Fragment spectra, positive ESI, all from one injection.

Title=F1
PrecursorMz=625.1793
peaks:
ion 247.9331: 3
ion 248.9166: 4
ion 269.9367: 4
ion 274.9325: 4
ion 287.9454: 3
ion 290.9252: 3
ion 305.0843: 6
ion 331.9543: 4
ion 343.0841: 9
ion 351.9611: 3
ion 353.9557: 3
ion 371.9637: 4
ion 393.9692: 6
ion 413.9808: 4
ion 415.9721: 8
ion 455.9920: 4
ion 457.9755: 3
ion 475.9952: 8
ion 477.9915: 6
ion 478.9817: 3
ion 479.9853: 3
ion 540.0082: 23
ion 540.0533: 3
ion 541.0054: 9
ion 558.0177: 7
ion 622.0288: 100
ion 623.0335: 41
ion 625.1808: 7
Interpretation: Composition C28H33O16+; not identified further. Some main peaks are unassigned, so the spectrum may be mixed. Retention 56 s.

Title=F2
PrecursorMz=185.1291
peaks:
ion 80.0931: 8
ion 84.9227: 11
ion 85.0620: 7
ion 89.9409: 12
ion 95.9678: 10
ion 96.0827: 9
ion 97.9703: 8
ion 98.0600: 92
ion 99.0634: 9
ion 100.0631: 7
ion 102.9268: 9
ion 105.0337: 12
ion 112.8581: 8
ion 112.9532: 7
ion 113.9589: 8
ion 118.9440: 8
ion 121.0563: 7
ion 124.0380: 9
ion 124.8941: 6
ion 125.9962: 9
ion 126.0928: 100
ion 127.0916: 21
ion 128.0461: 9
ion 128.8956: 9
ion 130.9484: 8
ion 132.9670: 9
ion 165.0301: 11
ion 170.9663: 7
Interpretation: Likely formula C9H16N2O2 ([M+H]+, ion C9H17N2O2+). (p = 0.80). Retention 45 s.
Chance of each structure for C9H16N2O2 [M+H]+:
N-[3-(2-oxopyrrolidin-1-yl)propyl]acetamide, CC(=O)NCCCN1CCCC1=O (44%)
CCC1ON(C)C2CN(C)C(=O)C12 (10%)
not listed (46%)
Peak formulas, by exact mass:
98.0600 C5H8NO+ (C4H9NO lost)
126.0928 C7H12NO+ (C2H5NO lost)

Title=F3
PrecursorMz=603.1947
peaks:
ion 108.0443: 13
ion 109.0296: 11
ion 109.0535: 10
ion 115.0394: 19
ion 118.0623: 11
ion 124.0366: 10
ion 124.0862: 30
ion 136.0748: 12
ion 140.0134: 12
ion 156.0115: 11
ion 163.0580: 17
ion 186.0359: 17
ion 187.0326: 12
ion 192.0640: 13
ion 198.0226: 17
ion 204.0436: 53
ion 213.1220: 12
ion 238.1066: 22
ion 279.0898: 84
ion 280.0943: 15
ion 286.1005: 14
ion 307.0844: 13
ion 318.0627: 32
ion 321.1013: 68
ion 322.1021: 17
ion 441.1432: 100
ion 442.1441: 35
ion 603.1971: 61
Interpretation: Tentatively Cc1cc(C)nc(NS(=O)(=O)c2ccc(NC3OC(CO)C(OC4OC(CO)C(O)C(O)C4O)C(O)C3O)cc2)n1 or a related isomer (C24H34N4O12S, [M+H]+). Likely class: Benzene and substituted derivatives. (p = 0.59). Retention 54 s.
Chance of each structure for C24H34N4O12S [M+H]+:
Cc1cc(C)nc(NS(=O)(=O)c2ccc(NC3OC(CO)C(OC4OC(CO)C(O)C(O)C4O)C(O)C3O)cc2)n1 (59%)
not listed (41%)
Peak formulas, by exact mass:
108.0443 C6H6NO+
109.0296 C6H5O2+
115.0394 C5H7O3+
118.0623 C3H8N3O2+
124.0862 C6H10N3+
156.0115 C6H6NO2S+
163.0580 C10H11S+
198.0226 C8H8NO3S+
603.1971 C24H35N4O12S+ (precursor)

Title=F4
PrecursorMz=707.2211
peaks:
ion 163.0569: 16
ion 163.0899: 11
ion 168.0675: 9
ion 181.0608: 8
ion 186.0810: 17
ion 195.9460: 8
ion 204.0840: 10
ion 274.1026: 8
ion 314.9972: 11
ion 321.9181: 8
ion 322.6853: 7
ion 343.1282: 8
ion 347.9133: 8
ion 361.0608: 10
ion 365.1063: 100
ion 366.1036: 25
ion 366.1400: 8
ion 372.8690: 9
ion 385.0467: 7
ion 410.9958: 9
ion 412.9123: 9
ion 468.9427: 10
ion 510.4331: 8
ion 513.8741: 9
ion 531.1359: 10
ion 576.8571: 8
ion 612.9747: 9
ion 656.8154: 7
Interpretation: Tentative composition C24H44NaO22+. This scan alone may not settle the call. (p = 0.78). Retention 48 s.

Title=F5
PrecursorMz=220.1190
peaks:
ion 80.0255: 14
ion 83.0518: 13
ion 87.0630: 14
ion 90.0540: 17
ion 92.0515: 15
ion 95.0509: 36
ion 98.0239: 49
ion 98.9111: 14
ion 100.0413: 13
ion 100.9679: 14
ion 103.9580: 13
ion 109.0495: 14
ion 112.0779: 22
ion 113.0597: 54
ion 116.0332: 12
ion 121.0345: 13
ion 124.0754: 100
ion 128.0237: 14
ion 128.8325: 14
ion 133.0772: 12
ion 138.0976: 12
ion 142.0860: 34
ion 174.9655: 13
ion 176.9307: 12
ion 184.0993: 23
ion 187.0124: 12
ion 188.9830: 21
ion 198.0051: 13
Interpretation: Tentatively pantothenic acid, CC(C)(CO)C(O)C(=O)NCCC(=O)O (C9H17NO5, [M+H]+). Retention 37 s.

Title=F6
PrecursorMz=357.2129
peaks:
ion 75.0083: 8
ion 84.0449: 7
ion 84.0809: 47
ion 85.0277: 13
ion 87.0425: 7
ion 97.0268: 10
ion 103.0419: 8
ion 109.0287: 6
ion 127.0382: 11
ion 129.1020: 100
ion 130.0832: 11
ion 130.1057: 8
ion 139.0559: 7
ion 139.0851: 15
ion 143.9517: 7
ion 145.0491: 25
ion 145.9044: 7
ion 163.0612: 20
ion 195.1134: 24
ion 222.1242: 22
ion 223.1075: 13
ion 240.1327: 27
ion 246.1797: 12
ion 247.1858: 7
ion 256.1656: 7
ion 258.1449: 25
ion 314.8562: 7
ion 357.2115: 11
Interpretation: Composition C16H29N4O5+; not identified further. This scan alone may not settle the call. (p = 0.95). Retention 39 s.
Chance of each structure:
Glu-Lys-Val, CC(C)C(NC(=O)C(CCCCN)NC(=O)C(N)CCC(=O)O)C(=O)O as [M+H-H2O]+ (16%)
CC(C)C(NC(=O)C(CCCCN)NC(=O)C1CCC(=O)N1)C(=O)O as [M+H]+ (in silico) (10%)
not listed (74%)
Peak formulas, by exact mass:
75.0083 C2H3O3+
84.0449 C4H6NO+
84.0809 C5H10N+
85.0277 C4H5O2+
109.0287 C6H5O2+
127.0382 C6H7O3+
129.1020 C6H13N2O+
139.0559 C11H7+
145.0491 C6H9O4+
195.1134 C10H15N2O2+
222.1242 C11H16N3O2+
223.1075 C11H15N2O3+
240.1327 C11H18N3O3+
246.1797 C11H24N3O3+
256.1656 C12H22N3O3+
258.1449 C11H20N3O4+ (C5H9NO lost)
357.2115 C16H29N4O5+ (precursor)

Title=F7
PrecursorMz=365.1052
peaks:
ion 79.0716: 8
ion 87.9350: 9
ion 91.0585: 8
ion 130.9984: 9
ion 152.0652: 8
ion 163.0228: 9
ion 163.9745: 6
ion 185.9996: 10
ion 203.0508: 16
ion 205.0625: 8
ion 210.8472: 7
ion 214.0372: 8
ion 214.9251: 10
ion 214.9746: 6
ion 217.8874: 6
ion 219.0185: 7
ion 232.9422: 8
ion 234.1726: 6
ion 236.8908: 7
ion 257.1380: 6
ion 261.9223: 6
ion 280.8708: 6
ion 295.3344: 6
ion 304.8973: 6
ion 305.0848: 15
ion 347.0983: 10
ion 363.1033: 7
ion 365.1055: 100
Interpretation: Tentative composition C12H22NaO11+. Retention 66 s.

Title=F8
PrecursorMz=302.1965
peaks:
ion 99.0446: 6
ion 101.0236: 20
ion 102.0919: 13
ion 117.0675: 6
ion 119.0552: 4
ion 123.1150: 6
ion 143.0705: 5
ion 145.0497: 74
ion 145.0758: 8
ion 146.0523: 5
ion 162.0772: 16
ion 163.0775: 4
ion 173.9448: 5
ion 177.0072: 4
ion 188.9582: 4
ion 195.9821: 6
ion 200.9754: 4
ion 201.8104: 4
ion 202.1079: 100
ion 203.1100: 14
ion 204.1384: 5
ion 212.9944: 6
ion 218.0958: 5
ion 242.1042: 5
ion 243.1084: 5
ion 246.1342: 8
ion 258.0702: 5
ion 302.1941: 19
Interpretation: Tentative composition C15H28NO5+. (p = 0.63). Retention 34 s.
Chance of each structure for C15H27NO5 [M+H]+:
CC1(C)CC(O)CC(C)(C)N1CCOC(=O)CCC(=O)O (10%)
CC1(C)CC(O)CC(C)(C)N1CCOC(=O)CCOC=O (8%)
not listed (82%)
Peak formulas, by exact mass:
99.0446 C5H7O2+
101.0236 C4H5O3+
102.0919 C5H12NO+
143.0705 C7H11O3+
145.0497 C6H9O4+
162.0772 C6H12NO4+
202.1079 C9H16NO4+
204.1384 C13H18NO+ (C2H10O4 lost)
246.1342 C11H20NO5+ (C4H8 lost)
302.1941 C15H28NO5+ (precursor)

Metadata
Organism: Homo sapiens
Instrument: maXis
Method: RPLC positive mode, maXis impact HD
Material: breast milk
Dataset: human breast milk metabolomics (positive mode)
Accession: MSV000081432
